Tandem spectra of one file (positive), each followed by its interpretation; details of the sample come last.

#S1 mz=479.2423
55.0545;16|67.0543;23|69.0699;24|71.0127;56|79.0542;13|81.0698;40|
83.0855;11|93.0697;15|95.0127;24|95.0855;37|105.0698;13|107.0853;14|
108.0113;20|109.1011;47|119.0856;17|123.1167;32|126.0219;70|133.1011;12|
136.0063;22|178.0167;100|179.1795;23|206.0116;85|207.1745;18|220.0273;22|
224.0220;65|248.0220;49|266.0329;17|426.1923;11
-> Formula candidates: C21H39N2O8S+ 0.64. If C21H39N2O8S+: main product ions: 266.0329 C8H12NO7S+, 248.0220 C8H10NO6S+, 224.0220 C6H10NO6S+, 220.0273 C7H10NO5S+, 207.1745 C14H23O+, 206.0116 C6H8NO5S+, 179.1795 C13H23+, 178.0167 C5H8NO4S+, 136.0063 C3H6NO3S+, 133.1011 C10H13+, 126.0219 C2H8NO3S+, 123.1167 C9H15+, 119.0856 C9H11+, 109.1011 C8H13+, 108.0113 C2H6NO2S+, 107.0853 C8H11+, 105.0698 C8H9+, 95.0855 C7H11+, 95.0127 C5H3O2+, 93.0697 C7H9+, 83.0855 C6H11+, 81.0698 C6H9+, 79.0542 C6H7+, 71.0127 C3H3O2+, 69.0699 C5H9+, 67.0543 C5H7+, 55.0545 C4H7+. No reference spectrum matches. RT 6.0 min.

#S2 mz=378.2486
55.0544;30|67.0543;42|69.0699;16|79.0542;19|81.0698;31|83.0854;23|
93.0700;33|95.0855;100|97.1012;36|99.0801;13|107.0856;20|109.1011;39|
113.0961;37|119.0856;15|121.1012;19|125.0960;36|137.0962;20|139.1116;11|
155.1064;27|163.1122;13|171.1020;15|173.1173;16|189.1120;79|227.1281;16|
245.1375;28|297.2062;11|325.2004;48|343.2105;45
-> Losses from the precursor: H2O + NH3 to 343.2105. Formula candidates: C18H36NO7+ 0.90. Top candidate: [M+NH4]+ of C18H32O7. If C18H36NO7+: fragments: 343.2105 C18H31O6+, 325.2004 C18H29O5+, 297.2062 C17H29O4+, 245.1375 C12H21O5+, 189.1120 C9H17O4+, 173.1173 C9H17O3+, 171.1020 C9H15O3+, 163.1122 C11H15O+, 155.1064 C9H15O2+, 139.1116 C9H15O+, 137.0962 C9H13O+, 125.0960 C8H13O+, 121.1012 C9H13+, 119.0856 C9H11+, 113.0961 C7H13O+, 109.1011 C8H13+, 107.0856 C8H11+, 99.0801 C6H11O+, 97.1012 C7H13+, 95.0855 C7H11+, 93.0700 C7H9+, 83.0854 C6H11+, 81.0698 C6H9+, 79.0542 C6H7+, 69.0699 C5H9+, 67.0543 C5H7+, 55.0544 C4H7+. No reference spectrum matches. RT 6.1 min.

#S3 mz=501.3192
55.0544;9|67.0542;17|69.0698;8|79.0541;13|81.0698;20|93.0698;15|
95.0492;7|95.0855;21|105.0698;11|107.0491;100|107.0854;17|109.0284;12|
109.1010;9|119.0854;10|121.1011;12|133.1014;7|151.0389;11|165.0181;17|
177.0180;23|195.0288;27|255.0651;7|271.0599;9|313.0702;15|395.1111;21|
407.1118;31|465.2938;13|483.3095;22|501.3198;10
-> Tentative composition C30H45O6+. A better scan would help confirm this. Estimated probability 0.68. RT 6.1 min.
Annotated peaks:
55.0544: C4H7+
67.0542: C5H7+
69.0698: C5H9+
79.0541: C6H7+
81.0698: C6H9+
93.0698: C7H9+
95.0492: C6H7O+
95.0855: C7H11+
105.0698: C8H9+
107.0491: C7H7O+
107.0854: C8H11+
109.0284: C6H5O2+
109.1010: C8H13+
119.0854: C9H11+
121.1011: C9H13+
133.1014: C10H13+
151.0389: C8H7O3+
165.0181: C8H5O4+
177.0180: C9H5O4+
195.0288: C9H7O5+
255.0651: C15H11O4+
271.0599: C15H11O5+
483.3095: C30H43O5+ (loss of H2O)
501.3198: C30H45O6+ (precursor)

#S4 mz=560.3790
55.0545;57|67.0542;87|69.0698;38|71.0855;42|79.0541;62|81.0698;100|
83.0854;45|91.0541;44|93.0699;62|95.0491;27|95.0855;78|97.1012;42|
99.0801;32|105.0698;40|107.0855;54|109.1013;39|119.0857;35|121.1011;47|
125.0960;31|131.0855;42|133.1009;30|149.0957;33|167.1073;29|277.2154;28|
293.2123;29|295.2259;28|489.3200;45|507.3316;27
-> Formula candidates: C29H54NO9+ 0.80. If C29H54NO9+: assigned ions: 507.3316 C29H47O7+, 489.3200 C29H45O6+, 295.2259 C18H31O3+, 277.2154 C18H29O2+, 167.1073 C10H15O2+, 149.0957 C10H13O+, 133.1009 C10H13+, 131.0855 C10H11+, 125.0960 C8H13O+, 121.1011 C9H13+, 119.0857 C9H11+, 109.1013 C8H13+, 107.0855 C8H11+, 105.0698 C8H9+, 99.0801 C6H11O+, 97.1012 C7H13+, 95.0855 C7H11+, 95.0491 C6H7O+, 93.0699 C7H9+, 91.0541 C7H7+, 83.0854 C6H11+, 81.0698 C6H9+, 79.0541 C6H7+, 71.0855 C5H11+, 69.0698 C5H9+, 67.0542 C5H7+, 55.0545 C4H7+. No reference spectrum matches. RT 6.4 min.

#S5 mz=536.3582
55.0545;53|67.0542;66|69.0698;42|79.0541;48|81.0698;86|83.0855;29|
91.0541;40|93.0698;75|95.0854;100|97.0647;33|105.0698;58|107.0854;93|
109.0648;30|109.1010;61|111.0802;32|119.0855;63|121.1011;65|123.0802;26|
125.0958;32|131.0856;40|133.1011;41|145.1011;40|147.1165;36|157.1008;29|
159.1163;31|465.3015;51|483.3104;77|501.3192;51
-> Likely formula C30H46O7 ([M+NH4]+, ion C30H50NO7+). Estimated probability 0.77. RT 6.1 min.
Annotated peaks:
55.0545: C4H7+
67.0542: C5H7+
69.0698: C5H9+
79.0541: C6H7+
81.0698: C6H9+
83.0855: C6H11+
91.0541: C7H7+
93.0698: C7H9+
95.0854: C7H11+
97.0647: C6H9O+
105.0698: C8H9+
107.0854: C8H11+
109.0648: C7H9O+
109.1010: C8H13+
111.0802: C7H11O+
119.0855: C9H11+
121.1011: C9H13+
123.0802: C8H11O+
125.0958: C8H13O+
131.0856: C10H11+
133.1011: C10H13+
145.1011: C11H13+
147.1165: C11H15+
157.1008: C12H13+
159.1163: C12H15+
483.3104: C30H43O5+ (loss of 2 H2O + NH3)
501.3192: C30H45O6+ (loss of H2O + NH3)

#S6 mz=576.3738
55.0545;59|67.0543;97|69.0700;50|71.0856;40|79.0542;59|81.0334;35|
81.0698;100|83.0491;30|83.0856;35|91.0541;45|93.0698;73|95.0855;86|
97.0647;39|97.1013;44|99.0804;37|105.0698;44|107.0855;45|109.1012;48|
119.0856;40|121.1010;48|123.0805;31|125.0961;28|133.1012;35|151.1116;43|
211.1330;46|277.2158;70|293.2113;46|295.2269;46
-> Tentative composition C29H54NO10+. Estimated probability 0.54. RT 6.3 min.
Annotated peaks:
55.0545: C4H7+
67.0543: C5H7+
69.0700: C5H9+
71.0856: C5H11+
79.0542: C6H7+
81.0334: C5H5O+
81.0698: C6H9+
83.0491: C5H7O+
83.0856: C6H11+
91.0541: C7H7+
93.0698: C7H9+
95.0855: C7H11+
97.0647: C6H9O+
97.1013: C7H13+
99.0804: C6H11O+
105.0698: C8H9+
107.0855: C8H11+
109.1012: C8H13+
119.0856: C9H11+
121.1010: C9H13+
123.0805: C8H11O+
125.0961: C8H13O+
133.1012: C10H13+
151.1116: C10H15O+
211.1330: C12H19O3+
277.2158: C18H29O2+
293.2113: C18H29O3+
295.2269: C18H31O3+

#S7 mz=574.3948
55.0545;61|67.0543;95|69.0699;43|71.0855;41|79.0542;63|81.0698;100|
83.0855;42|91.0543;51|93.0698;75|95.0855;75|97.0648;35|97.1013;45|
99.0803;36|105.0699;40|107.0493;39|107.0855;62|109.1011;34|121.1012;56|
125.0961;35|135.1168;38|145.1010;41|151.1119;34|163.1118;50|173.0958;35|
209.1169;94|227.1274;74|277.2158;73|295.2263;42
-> Formula candidates: C30H56NO9+ 0.81. If C30H56NO9+: peaks explained: 295.2263 C18H31O3+, 277.2158 C18H29O2+, 227.1274 C12H19O4+, 209.1169 C12H17O3+, 173.0958 C12H13O+, 163.1118 C11H15O+, 151.1119 C10H15O+, 145.1010 C11H13+, 135.1168 C10H15+, 125.0961 C8H13O+, 121.1012 C9H13+, 109.1011 C8H13+, 107.0855 C8H11+, 107.0493 C7H7O+, 105.0699 C8H9+, 99.0803 C6H11O+, 97.1013 C7H13+, 97.0648 C6H9O+, 95.0855 C7H11+, 93.0698 C7H9+, 91.0543 C7H7+, 83.0855 C6H11+, 81.0698 C6H9+, 79.0542 C6H7+, 71.0855 C5H11+, 69.0699 C5H9+, 67.0543 C5H7+, 55.0545 C4H7+. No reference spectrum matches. RT 6.3 min.

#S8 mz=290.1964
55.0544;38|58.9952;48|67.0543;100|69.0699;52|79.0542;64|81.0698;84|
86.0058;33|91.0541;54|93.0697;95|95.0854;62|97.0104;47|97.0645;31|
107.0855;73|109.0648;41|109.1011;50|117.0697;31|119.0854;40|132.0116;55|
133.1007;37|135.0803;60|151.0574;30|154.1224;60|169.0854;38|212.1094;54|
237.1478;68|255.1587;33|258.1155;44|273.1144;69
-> The ion is C14H28NO5+. A better scan would help confirm this. Estimated probability 0.93. RT 4.8 min.
Annotated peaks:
55.0544: C4H7+
67.0543: C5H7+
69.0699: C5H9+
79.0542: C6H7+
81.0698: C6H9+
91.0541: C7H7+
93.0697: C7H9+
95.0854: C7H11+
97.0645: C6H9O+
107.0855: C8H11+
109.0648: C7H9O+
109.1011: C8H13+
117.0697: C9H9+
119.0854: C9H11+
133.1007: C10H13+
135.0803: C9H11O+
154.1224: C9H16NO+
237.1478: C14H21O3+ (loss of 2 H2O + NH3)
255.1587: C14H23O4+ (loss of H2O + NH3)

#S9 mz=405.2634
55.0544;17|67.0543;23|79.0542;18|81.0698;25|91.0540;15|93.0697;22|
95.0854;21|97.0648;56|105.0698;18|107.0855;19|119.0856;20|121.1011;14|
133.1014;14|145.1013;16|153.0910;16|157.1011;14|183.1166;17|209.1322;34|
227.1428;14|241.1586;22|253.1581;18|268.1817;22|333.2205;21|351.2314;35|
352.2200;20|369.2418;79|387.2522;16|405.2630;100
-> The ion is C24H37O5+. A better scan would help confirm this. Estimated probability 0.97. RT 5.6 min.
Annotated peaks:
55.0544: C4H7+
67.0543: C5H7+
79.0542: C6H7+
81.0698: C6H9+
91.0540: C7H7+
93.0697: C7H9+
95.0854: C7H11+
97.0648: C6H9O+
105.0698: C8H9+
107.0855: C8H11+
119.0856: C9H11+
121.1011: C9H13+
133.1014: C10H13+
145.1013: C11H13+
153.0910: C9H13O2+
157.1011: C12H13+
183.1166: C14H15+
209.1322: C16H17+
227.1428: C16H19O+
241.1586: C17H21O+
268.1817: C19H24O+•
333.2205: C24H29O+ (loss of H8O4)
351.2314: C24H31O2+ (loss of 3 H2O)
369.2418: C24H33O3+ (loss of 2 H2O)
387.2522: C24H35O4+ (loss of H2O)
405.2630: C24H37O5+ (precursor)
Candidates, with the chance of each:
7alpha,12alpha-dihydroxy-3-oxochol-4-en-24-oate, CC(CCC(=O)O)C1CCC2C3C(O)CC4=CC(=O)CCC4(C)C3CC(O)C12C as [M+H]+ 6%
3alpha,12alpha-Dihydroxy-6-oxo-5beta-chol-7-en-24-oic Acid, CC(CCC(=O)O)C1CCC2C3=CC(=O)C4CC(O)CCC4(C)C3CC(O)C21C as [M+H]+ 6%
2beta,3beta-Dihydroxy-6-oxo-5alpha-chol-7-en-24-oic acid, CC(CCC(=O)O)C1CCC2C3=CC(=O)C4CC(O)C(O)CC4(C)C3CCC21C as [M+H]+ 4%
CC(CCC(=O)O)C1CCC2C3C(CC(O)C12C)C1(C)CCC(O)(O)CC1CC3(O)O as [M+H-2H2O]+ 4%
CC(CCC(=O)O)C1CC(=O)C2=C3CCC4CC(O)CCC4(C)C3CC(O)C21C as [M+H]+ 4%
none of these 76%

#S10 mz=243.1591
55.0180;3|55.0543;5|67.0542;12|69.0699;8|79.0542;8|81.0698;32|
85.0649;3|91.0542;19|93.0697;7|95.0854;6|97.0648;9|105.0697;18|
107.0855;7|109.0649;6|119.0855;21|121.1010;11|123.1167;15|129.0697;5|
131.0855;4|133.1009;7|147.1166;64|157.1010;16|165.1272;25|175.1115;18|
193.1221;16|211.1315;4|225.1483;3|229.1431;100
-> Tentatively the lipid FA 12:2;O2 methyl ester (C13H22O4, [M+H]+). Estimated probability 0.54. RT 5.4 min.
Annotated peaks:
55.0543: C4H7+
67.0542: C5H7+
69.0699: C5H9+
79.0542: C6H7+
81.0698: C6H9+
91.0542: C7H7+
93.0697: C7H9+
95.0854: C7H11+
97.0648: C6H9O+
105.0697: C8H9+
107.0855: C8H11+
109.0649: C7H9O+
119.0855: C9H11+
121.1010: C9H13+
123.1167: C9H15+
129.0697: C10H9+
133.1009: C10H13+
147.1166: C11H15+ (loss of C2H8O4)
157.1010: C12H13+ (loss of CH10O4)
165.1272: C11H17O+ (loss of C2H6O3)
175.1115: C12H15O+ (loss of CH8O3)
193.1221: C12H17O2+ (loss of CH6O2)
229.1431: C12H21O4+ (loss of CH2)

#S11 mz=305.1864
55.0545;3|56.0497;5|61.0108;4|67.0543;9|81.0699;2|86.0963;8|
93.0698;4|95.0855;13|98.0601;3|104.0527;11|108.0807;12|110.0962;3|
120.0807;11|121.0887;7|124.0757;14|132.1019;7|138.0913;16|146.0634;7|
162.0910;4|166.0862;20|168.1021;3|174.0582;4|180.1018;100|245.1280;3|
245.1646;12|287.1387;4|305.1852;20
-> Tentative composition C17H25N2O3+. A better scan would help confirm this. Estimated probability 0.88. RT 4.7 min.
Annotated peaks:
56.0497: C3H6N+
67.0543: C5H7+
86.0963: C5H12N+
95.0855: C7H11+
108.0807: C7H10N+
120.0807: C8H10N+
124.0757: C7H10NO+
132.1019: C6H14NO2+
138.0913: C8H12NO+
162.0910: C10H12NO+
166.0862: C9H12NO2+
180.1018: C10H14NO2+
245.1646: C15H21N2O+ (loss of C2H4O2)
305.1852: C17H25N2O3+ (precursor)

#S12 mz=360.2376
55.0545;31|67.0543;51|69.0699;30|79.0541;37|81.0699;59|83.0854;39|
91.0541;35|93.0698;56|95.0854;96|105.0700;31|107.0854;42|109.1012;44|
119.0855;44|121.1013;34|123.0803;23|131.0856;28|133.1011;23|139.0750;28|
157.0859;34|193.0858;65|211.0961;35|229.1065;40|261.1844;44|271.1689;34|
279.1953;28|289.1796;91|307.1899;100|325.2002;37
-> Likely formula C18H30O6 ([M+NH4]+, ion C18H34NO6+). Estimated probability 0.87. RT 5.2 min.
Annotated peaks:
55.0545: C4H7+
67.0543: C5H7+
69.0699: C5H9+
79.0541: C6H7+
81.0699: C6H9+
83.0854: C6H11+
91.0541: C7H7+
93.0698: C7H9+
95.0854: C7H11+
105.0700: C8H9+
107.0854: C8H11+
109.1012: C8H13+
119.0855: C9H11+
121.1013: C9H13+
123.0803: C8H11O+
131.0856: C10H11+
133.1011: C10H13+
139.0750: C8H11O2+
157.0859: C8H13O3+
193.0858: C11H13O3+
229.1065: C11H17O5+
261.1844: C17H25O2+ (loss of CH9NO4)
271.1689: C18H23O2+ (loss of H11NO4)
279.1953: C17H27O3+ (loss of CH7NO3)
289.1796: C18H25O3+ (loss of H9NO3)
307.1899: C18H27O4+ (loss of 2 H2O + NH3)
325.2002: C18H29O5+ (loss of H2O + NH3)

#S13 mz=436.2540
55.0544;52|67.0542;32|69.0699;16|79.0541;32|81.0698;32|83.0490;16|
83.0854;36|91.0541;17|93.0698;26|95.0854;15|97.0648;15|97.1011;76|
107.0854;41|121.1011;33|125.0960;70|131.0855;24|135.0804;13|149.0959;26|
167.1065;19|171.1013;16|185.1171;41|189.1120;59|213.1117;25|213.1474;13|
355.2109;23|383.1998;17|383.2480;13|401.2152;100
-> Likely formula C20H34O9 ([M+NH4]+, ion C20H38NO9+). Estimated probability 0.95. RT 5.3 min.
Annotated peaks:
55.0544: C4H7+
67.0542: C5H7+
69.0699: C5H9+
79.0541: C6H7+
81.0698: C6H9+
83.0490: C5H7O+
83.0854: C6H11+
91.0541: C7H7+
93.0698: C7H9+
95.0854: C7H11+
97.0648: C6H9O+
97.1011: C7H13+
107.0854: C8H11+
121.1011: C9H13+
125.0960: C8H13O+
131.0855: C10H11+
135.0804: C9H11O+
149.0959: C10H13O+
167.1065: C10H15O2+
171.1013: C9H15O3+
185.1171: C10H17O3+
189.1120: C9H17O4+
213.1117: C11H17O4+
213.1474: C12H21O3+
355.2109: C19H31O6+ (loss of CH7NO3)

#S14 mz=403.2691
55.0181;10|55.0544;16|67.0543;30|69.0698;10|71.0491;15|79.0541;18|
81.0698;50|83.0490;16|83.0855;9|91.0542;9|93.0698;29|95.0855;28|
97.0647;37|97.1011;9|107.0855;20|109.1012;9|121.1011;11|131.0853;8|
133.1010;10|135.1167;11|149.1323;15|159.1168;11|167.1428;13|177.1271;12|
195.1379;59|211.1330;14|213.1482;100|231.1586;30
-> Tentative composition C21H39O7+. Estimated probability 0.89. RT 5.9 min.
Annotated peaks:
55.0181: C3H3O+
55.0544: C4H7+
67.0543: C5H7+
69.0698: C5H9+
71.0491: C4H7O+
79.0541: C6H7+
81.0698: C6H9+
83.0490: C5H7O+
83.0855: C6H11+
91.0542: C7H7+
93.0698: C7H9+
95.0855: C7H11+
97.0647: C6H9O+
97.1011: C7H13+
107.0855: C8H11+
109.1012: C8H13+
121.1011: C9H13+
131.0853: C10H11+
133.1010: C10H13+
135.1167: C10H15+
149.1323: C11H17+
159.1168: C12H15+
167.1428: C11H19O+
177.1271: C12H17O+
195.1379: C12H19O2+
211.1330: C12H19O3+
213.1482: C12H21O3+
231.1586: C12H23O4+

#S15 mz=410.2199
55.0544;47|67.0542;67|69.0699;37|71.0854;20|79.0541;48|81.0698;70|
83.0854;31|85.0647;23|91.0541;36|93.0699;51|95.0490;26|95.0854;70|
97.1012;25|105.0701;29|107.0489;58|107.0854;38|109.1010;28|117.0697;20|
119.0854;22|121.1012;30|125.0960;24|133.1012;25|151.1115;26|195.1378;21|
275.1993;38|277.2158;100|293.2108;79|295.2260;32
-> Likely formula C18H32O7S ([M+NH4]+, ion C18H36NO7S+). Estimated probability 0.72. RT 5.2 min.
Annotated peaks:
55.0544: C4H7+
67.0542: C5H7+
69.0699: C5H9+
71.0854: C5H11+
79.0541: C6H7+
81.0698: C6H9+
83.0854: C6H11+
85.0647: C5H9O+
91.0541: C7H7+
93.0699: C7H9+
95.0490: C6H7O+
95.0854: C7H11+
97.1012: C7H13+
105.0701: C8H9+
107.0489: C7H7O+
107.0854: C8H11+
109.1010: C8H13+
117.0697: C9H9+
119.0854: C9H11+
121.1012: C9H13+
125.0960: C8H13O+
133.1012: C10H13+
151.1115: C10H15O+
195.1378: C12H19O2+

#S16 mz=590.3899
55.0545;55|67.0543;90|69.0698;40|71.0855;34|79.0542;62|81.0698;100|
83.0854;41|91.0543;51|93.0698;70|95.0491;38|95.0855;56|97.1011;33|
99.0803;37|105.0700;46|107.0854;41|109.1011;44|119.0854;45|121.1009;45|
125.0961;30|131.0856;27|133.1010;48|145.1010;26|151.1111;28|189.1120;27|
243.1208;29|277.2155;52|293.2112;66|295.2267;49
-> Formula candidates: C30H56NO10+ 0.80. If C30H56NO10+: fragment formulas: 295.2267 C18H31O3+, 293.2112 C18H29O3+, 277.2155 C18H29O2+, 189.1120 C9H17O4+, 151.1111 C10H15O+, 145.1010 C11H13+, 133.1010 C10H13+, 131.0856 C10H11+, 125.0961 C8H13O+, 121.1009 C9H13+, 119.0854 C9H11+, 109.1011 C8H13+, 107.0854 C8H11+, 105.0700 C8H9+, 99.0803 C6H11O+, 97.1011 C7H13+, 95.0855 C7H11+, 95.0491 C6H7O+, 93.0698 C7H9+, 91.0543 C7H7+, 83.0854 C6H11+, 81.0698 C6H9+, 79.0542 C6H7+, 71.0855 C5H11+, 69.0698 C5H9+, 67.0543 C5H7+, 55.0545 C4H7+. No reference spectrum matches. RT 6.3 min.

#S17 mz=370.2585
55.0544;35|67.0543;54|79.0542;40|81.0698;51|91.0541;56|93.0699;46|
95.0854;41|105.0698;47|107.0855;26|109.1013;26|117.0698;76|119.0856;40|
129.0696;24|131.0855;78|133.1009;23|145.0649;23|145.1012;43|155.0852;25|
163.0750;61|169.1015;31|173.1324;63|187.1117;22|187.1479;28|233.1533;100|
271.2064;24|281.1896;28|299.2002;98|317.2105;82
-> The ion is C20H36NO5+. Likely class: Fatty Acyls. Estimated probability 1.00. RT 5.8 min.
Annotated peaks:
55.0544: C4H7+
67.0543: C5H7+
79.0542: C6H7+
81.0698: C6H9+
91.0541: C7H7+
93.0699: C7H9+
95.0854: C7H11+
105.0698: C8H9+
107.0855: C8H11+
109.1013: C8H13+
117.0698: C9H9+
119.0856: C9H11+
129.0696: C10H9+
131.0855: C10H11+
133.1009: C10H13+
145.0649: C10H9O+
145.1012: C11H13+
155.0852: C12H11+
163.0750: C10H11O2+
169.1015: C13H13+
173.1324: C13H17+
187.1117: C13H15O+
187.1479: C14H19+
271.2064: C19H27O+ (loss of CH9NO4)
281.1896: C20H25O+ (loss of H11NO4)
299.2002: C20H27O2+ (loss of H9NO3)
317.2105: C20H29O3+ (loss of 2 H2O + NH3)

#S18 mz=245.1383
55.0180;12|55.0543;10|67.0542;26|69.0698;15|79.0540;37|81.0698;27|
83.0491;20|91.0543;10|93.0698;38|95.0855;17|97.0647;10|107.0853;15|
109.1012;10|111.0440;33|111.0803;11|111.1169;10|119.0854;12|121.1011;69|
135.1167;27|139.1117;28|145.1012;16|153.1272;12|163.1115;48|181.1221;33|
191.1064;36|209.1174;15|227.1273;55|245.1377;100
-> Losses from the precursor: H2O to 227.1273, 2 H2O to 209.1174, 3 H2O to 191.1064, CH2O2 + H2O to 181.1221. Small ions: 153.1272 C10H17O+, 139.1117 C9H15O+, 135.1167 C10H15+, 121.1011 C9H13+, 111.1169 C8H15+, 111.0803 C7H11O+, 111.0440 C6H7O2+, 109.1012 C8H13+, 107.0853 C8H11+, 97.0647 C6H9O+, 95.0855 C7H11+, 93.0698 C7H9+, 83.0491 C5H7O+, 81.0698 C6H9+, 79.0540 C6H7+, 69.0698 C5H9+, 67.0542 C5H7+, 55.0543 C4H7+, 55.0180 C3H3O+. Formula: undetermined. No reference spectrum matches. RT 5.0 min.

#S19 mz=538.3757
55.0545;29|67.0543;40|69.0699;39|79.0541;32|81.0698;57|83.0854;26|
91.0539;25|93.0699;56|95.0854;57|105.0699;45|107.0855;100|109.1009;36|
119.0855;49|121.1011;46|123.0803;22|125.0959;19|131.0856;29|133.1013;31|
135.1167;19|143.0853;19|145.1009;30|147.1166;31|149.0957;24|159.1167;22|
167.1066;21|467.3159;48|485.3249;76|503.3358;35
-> Tentative composition C30H52NO7+. Another ion of the same compound would help confirm this. Estimated probability 0.86. RT 6.4 min.
Annotated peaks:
55.0545: C4H7+
67.0543: C5H7+
69.0699: C5H9+
79.0541: C6H7+
81.0698: C6H9+
83.0854: C6H11+
91.0539: C7H7+
93.0699: C7H9+
95.0854: C7H11+
105.0699: C8H9+
107.0855: C8H11+
109.1009: C8H13+
119.0855: C9H11+
121.1011: C9H13+
123.0803: C8H11O+
125.0959: C8H13O+
131.0856: C10H11+
133.1013: C10H13+
135.1167: C10H15+
143.0853: C11H11+
145.1009: C11H13+
147.1166: C11H15+
149.0957: C10H13O+
159.1167: C12H15+
167.1066: C10H15O2+
467.3159: C30H43O4+ (loss of H9NO3)
485.3249: C30H45O5+ (loss of 2 H2O + NH3)
503.3358: C30H47O6+ (loss of H2O + NH3)

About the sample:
Species: Mus musculus
Acquired on: Q Exactive
Study: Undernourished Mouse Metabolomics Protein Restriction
